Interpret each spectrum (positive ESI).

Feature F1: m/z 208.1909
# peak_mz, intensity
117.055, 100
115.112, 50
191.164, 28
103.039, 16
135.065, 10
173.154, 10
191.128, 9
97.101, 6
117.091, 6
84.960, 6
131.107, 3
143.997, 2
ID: Likely formula C10H22O3 ([M+NH4]+, ion C10H26NO3+). Some main peaks are unassigned, so the spectrum may be mixed. Elutes at 423 s.

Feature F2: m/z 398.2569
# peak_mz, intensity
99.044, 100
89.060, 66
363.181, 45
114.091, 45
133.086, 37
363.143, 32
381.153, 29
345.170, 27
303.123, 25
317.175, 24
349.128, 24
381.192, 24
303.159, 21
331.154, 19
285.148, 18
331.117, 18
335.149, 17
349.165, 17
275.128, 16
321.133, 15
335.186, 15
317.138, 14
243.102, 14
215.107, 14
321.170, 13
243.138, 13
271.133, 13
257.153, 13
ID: Fragments with one fitting formula: 133.086 C6H13O3+, 114.091 C6H12NO+, 99.044 C5H7O2+, 89.060 C4H9O2+. Commonly read as 133.086 (polyethylene glycol unit), 89.060 (polyethylene glycol unit), though other structures fit. No confident formula. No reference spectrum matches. Elutes at 426 s.

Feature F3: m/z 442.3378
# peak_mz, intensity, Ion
117.091, 100, C6H13O2+
99.044, 78, C5H7O2+
175.133, 42, C9H19O3+
89.060, 39, C4H9O2+
133.086, 23, C6H13O3+
233.175, 16, C12H25O4+
115.075, 13, C6H11O2+
407.170, 13, 
393.155, 13, 
347.149, 12, 
425.310, 12, 
99.081, 11, C6H11O+
375.144, 10, 
183.102, 10, C10H15O3+
329.138, 9, 
123.081, 9, C8H11O+
315.123, 8, 
287.128, 8, 
87.044, 8, C4H7O2+
361.165, 8, 
365.160, 8, 
301.144, 7, 
407.208, 7, 
389.197, 7, 
375.182, 7, 
333.133, 7, 
379.176, 7, 
177.112, 7, C8H17O4+
ID: Tentatively PPG (7), CC(O)COC(C)COC(C)COC(C)COC(C)COC(C)COC(C)CO or a related isomer (C21H44O8, [M+NH4]+). Elutes at 432 s.
Possible structures for C21H44O8 [M+NH4]+ (probability): PPG (7), CC(O)COC(C)COC(C)COC(C)COC(C)COC(C)COC(C)CO: 8%; OCCCOCCCOCCCOCCCOCCCOCCCOCCCO: 3%; none of these: 89%

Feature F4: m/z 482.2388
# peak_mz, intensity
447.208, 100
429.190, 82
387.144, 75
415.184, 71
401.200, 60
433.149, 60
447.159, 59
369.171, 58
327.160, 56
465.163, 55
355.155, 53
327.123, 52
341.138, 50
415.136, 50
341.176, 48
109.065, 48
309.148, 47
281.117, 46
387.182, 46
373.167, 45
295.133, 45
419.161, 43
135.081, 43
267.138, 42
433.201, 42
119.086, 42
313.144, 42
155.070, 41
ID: Ion formula C24H36NO9+; adduct and structure open. Elutes at 432 s.

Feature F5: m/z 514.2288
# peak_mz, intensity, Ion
447.160, 100, 
479.186, 99, 
465.178, 92, 
419.171, 89, C22H27O8+
359.150, 85, 
341.139, 82, 
109.065, 81, C7H9O+
327.123, 79, 
401.156, 74, 
369.132, 74, 
387.143, 67, C21H23O7+
107.086, 64, C8H11+
299.128, 64, 
215.107, 63, C14H15O2+
177.091, 63, C11H13O2+
461.227, 63, C21H35NO10+•
345.134, 62, 
95.049, 62, C6H7O+
313.144, 60, 
123.081, 59, C8H11O+
99.044, 58, C5H7O2+
167.071, 56, C9H11O3+
151.076, 53, C9H11O2+
373.167, 53, 
125.060, 52, C7H9O2+
119.086, 52, C9H11+
181.086, 52, C10H13O3+
135.081, 52, C9H11O+
ID: Ion formula probably C24H36NO11+. Elutes at 437 s.

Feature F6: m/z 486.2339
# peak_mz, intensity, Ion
99.044, 100, C5H7O2+
89.060, 46, C4H9O2+
133.086, 32, C6H13O3+
419.173, 22, 
451.200, 21, 
391.176, 18, C21H27O7+
359.149, 18, C20H23O6+
313.144, 17, 
437.191, 17, 
373.165, 16, C21H25O6+
401.158, 14, 
433.181, 13, 
377.160, 13, C20H25O7+
109.065, 13, C7H9O+
341.139, 13, C20H21O5+
299.128, 13, 
331.155, 13, 
167.107, 12, C10H15O2+
271.133, 12, 
387.141, 11, 
107.086, 11, C8H11+
87.044, 11, C4H7O2+
345.171, 11, C20H25O5+
331.118, 11, 
285.112, 10, 
167.071, 10, C9H11O3+
303.123, 10, 
149.096, 10, C10H13O+
ID: Likely formula C23H32O10 ([M+NH4]+, ion C23H36NO10+). Elutes at 440 s.

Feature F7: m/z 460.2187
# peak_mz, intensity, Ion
393.155, 100, C20H25O8+
333.134, 97, C18H21O6+
411.169, 95, 
365.160, 92, C19H25O7+
425.182, 82, C21H29O9+
273.112, 74, 
361.128, 68, C19H21O7+
351.145, 67, C18H23O7+
379.139, 66, C19H23O8+
305.139, 66, 
315.123, 65, C18H19O5+
287.128, 65, 
347.149, 62, C19H23O6+
301.107, 60, 
291.123, 60, 
245.117, 59, C15H17O3+
231.102, 56, C14H15O3+
407.164, 54, 
375.143, 52, C20H23O7+
319.118, 50, 
167.071, 49, C9H11O3+
109.065, 48, C7H9O+
227.108, 46, 
95.049, 46, C6H7O+
319.155, 46, C18H23O5+
259.097, 46, 
135.081, 46, C9H11O+
151.076, 45, C9H11O2+
ID: Likely formula C21H30O10 ([M+NH4]+, ion C21H34NO10+). Elutes at 441 s.

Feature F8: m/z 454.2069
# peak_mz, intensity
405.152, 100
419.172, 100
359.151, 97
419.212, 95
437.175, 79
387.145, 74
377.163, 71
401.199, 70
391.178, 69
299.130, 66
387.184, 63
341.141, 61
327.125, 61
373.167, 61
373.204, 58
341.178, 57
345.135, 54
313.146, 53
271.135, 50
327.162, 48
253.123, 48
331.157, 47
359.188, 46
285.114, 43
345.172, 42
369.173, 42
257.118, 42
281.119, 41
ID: Ion formula C22H32NO9+; adduct and structure open. A better scan would help confirm this. Elutes at 443 s.

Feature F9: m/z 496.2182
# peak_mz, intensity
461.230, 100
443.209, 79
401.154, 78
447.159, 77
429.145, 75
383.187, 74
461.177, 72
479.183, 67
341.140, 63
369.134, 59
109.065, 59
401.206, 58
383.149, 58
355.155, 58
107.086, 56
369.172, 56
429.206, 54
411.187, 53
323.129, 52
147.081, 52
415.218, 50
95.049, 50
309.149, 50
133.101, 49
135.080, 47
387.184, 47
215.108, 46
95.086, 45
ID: Ion formula probably C24H34NO10+. Elutes at 444 s.

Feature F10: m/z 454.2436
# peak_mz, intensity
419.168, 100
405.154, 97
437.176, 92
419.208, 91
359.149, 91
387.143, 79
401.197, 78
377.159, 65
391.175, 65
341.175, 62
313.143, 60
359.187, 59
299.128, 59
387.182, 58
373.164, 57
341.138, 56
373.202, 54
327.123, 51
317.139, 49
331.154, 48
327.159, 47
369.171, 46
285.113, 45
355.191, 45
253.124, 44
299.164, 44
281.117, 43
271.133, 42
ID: Likely formula C23H32O8 ([M+NH4]+, ion C23H36NO8+). Elutes at 445 s.

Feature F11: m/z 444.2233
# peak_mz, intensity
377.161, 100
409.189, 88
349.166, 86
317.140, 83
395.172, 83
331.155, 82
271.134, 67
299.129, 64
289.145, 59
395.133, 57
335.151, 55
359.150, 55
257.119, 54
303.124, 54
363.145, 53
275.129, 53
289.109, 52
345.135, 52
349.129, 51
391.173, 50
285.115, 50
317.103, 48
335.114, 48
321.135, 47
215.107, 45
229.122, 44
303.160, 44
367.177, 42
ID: Likely formula C21H30O9 ([M+NH4]+, ion C21H34NO9+). Elutes at 446 s.

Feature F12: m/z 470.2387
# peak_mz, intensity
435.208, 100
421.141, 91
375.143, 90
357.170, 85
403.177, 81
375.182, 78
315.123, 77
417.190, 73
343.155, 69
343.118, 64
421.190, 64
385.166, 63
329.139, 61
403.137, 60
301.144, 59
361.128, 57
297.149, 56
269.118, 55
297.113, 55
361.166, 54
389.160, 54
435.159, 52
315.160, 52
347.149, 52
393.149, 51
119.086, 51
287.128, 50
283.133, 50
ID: Likely formula C23H32O9 ([M+NH4]+, ion C23H36NO9+). Elutes at 447 s.

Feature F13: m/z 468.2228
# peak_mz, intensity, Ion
433.181, 100, 
373.165, 75, C21H25O6+
419.173, 72, 
451.199, 62, 
401.157, 61, 
355.154, 59, C21H23O5+
405.193, 49, 
341.139, 48, C20H21O5+
387.181, 47, C22H27O6+
313.144, 44, 
327.160, 44, C20H23O4+
415.221, 41, C20H33NO8+•
383.147, 40, 
391.178, 40, 
415.174, 39, C23H27O7+
295.133, 38, 
359.150, 37, C20H23O6+
123.081, 34, C8H11O+
331.155, 34, C19H23O5+
271.133, 34, C17H19O3+
355.192, 33, 
229.123, 33, C15H17O2+
267.138, 32, 
309.149, 32, C20H21O3+
109.065, 31, C7H9O+
119.086, 31, C9H11+
135.081, 31, C9H11O+
345.170, 30, C20H25O5+
ID: Ion formula C23H34NO9+; adduct and structure open. Elutes at 448 s.

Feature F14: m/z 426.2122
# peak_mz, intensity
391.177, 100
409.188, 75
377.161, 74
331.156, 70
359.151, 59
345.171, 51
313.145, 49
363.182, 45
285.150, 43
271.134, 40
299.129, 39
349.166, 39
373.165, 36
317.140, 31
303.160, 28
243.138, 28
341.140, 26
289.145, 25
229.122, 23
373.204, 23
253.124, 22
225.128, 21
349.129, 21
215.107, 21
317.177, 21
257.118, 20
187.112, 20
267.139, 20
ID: Likely formula C21H28O8 ([M+NH4]+, ion C21H32NO8+). Elutes at 448 s.

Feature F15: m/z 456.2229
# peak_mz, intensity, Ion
421.185, 100, 
389.160, 89, C21H25O7+
407.171, 75, C21H27O8+
361.165, 69, C20H25O6+
343.154, 66, C20H23O5+
99.044, 64, C5H7O2+
329.139, 61, C19H21O5+
301.144, 52, 
375.181, 52, C21H27O6+
393.194, 48, 
379.176, 45, C20H27O7+
347.149, 45, C19H23O6+
283.133, 42, 
315.160, 42, C19H23O4+
439.202, 39, 
101.060, 39, C5H9O2+
311.128, 39, C19H19O4+
269.118, 38, 
287.128, 38, 
315.123, 38, 
241.123, 37, C16H17O2+
371.149, 37, C21H23O6+
403.169, 36, 
361.127, 34, 
357.133, 33, C20H21O6+
333.133, 32, 
215.107, 32, C14H15O2+
109.065, 31, C7H9O+
ID: Likely formula C22H30O9 ([M+NH4]+, ion C22H34NO9+). Elutes at 450 s.

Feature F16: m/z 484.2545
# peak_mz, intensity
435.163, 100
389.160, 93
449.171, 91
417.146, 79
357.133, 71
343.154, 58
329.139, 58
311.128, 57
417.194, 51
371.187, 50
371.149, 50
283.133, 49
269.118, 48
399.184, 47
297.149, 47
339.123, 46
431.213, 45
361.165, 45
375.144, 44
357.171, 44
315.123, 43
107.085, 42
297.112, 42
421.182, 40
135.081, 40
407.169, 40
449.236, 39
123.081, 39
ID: Likely formula C24H34O9 ([M+NH4]+, ion C24H38NO9+). Some main peaks are unassigned, so the spectrum may be mixed. Elutes at 454 s.

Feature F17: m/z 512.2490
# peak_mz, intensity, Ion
477.217, 100, 
445.192, 88, 
417.199, 78, C19H31NO9+•
463.209, 71, 
99.044, 68, C5H7O2+
399.183, 68, 
385.167, 67, 
107.086, 62, C8H11+
339.160, 59, 
367.154, 56, C22H23O5+
119.086, 53, C9H11+
123.081, 52, C8H11O+
311.128, 52, 
189.091, 51, C12H13O2+
357.171, 51, 
371.149, 50, 
93.070, 49, C7H9+
203.107, 48, C13H15O2+
109.065, 47, C7H9O+
297.149, 47, 
135.081, 46, C9H11O+
427.174, 45, 
95.049, 45, C6H7O+
435.156, 44, 
95.086, 44, C7H11+
105.070, 43, C8H9+
125.060, 43, C7H9O2+
357.133, 43, 
ID: Ion formula C25H38NO10+; adduct and structure open. Elutes at 455 s.

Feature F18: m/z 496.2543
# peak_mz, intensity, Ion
461.229, 100, 
401.154, 97, 
461.177, 90, 
447.156, 88, 
341.139, 87, 
443.209, 80, 
429.201, 71, C20H31NO9+•
107.086, 70, C8H11+
479.177, 68, 
355.155, 67, 
369.133, 64, 
411.181, 63, C24H27O6+
429.142, 63, 
383.148, 63, C22H23O6+
401.198, 62, 
383.187, 62, C23H27O5+
433.177, 62, 
99.044, 61, C5H7O2+
93.070, 60, C7H9+
109.065, 59, C7H9O+
369.171, 57, C22H25O5+
135.081, 56, C9H11O+
95.049, 54, C6H7O+
415.221, 54, C20H33NO8+•
151.076, 54, C9H11O2+
133.101, 54, C10H13+
83.049, 54, C5H7O+
149.096, 53, C10H13O+
ID: Ion formula C25H38NO9+; adduct and structure open. Elutes at 455 s.

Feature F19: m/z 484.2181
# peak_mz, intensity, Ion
435.160, 100, 
449.172, 96, 
389.160, 92, C21H25O7+
417.145, 85, 
371.187, 73, C22H27O5+
357.133, 71, C20H21O6+
329.139, 70, 
417.194, 67, 
431.212, 63, 
375.144, 63, C20H23O7+
311.128, 58, 
283.133, 57, 
399.184, 56, 
343.154, 56, C20H23O5+
297.113, 54, 
269.118, 53, 
357.171, 52, C21H25O5+
109.065, 52, C7H9O+
407.168, 51, 
467.187, 51, 
371.149, 50, C21H23O6+
107.086, 49, C8H11+
315.123, 47, 
389.198, 46, 
315.160, 46, C19H23O4+
339.160, 46, C21H23O4+
301.144, 45, C18H21O4+
99.044, 45, C5H7O2+
ID: Likely formula C23H30O10 ([M+NH4]+, ion C23H34NO10+). Elutes at 459 s.

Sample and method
Source given for the study: environmental samples
Instrument: Q Exactive
Preparation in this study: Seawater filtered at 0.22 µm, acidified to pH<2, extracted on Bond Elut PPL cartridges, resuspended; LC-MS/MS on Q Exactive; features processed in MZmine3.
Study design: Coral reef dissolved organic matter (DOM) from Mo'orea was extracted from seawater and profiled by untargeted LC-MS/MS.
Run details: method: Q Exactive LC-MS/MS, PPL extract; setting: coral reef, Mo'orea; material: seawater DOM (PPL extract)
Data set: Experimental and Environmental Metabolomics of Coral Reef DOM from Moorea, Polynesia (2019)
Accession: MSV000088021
